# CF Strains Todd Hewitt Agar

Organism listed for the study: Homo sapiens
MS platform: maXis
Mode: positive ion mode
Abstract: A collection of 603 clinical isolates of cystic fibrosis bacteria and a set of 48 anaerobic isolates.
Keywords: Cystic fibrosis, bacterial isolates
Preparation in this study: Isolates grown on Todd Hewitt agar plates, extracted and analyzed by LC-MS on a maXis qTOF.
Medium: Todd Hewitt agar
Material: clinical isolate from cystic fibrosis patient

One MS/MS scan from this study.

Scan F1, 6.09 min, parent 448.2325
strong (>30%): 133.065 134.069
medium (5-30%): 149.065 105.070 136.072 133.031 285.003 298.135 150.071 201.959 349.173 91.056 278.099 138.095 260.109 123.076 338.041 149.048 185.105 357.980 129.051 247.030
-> Ion formula probably C24H34NO7+. Much of the strong signal is not assigned to this ion.
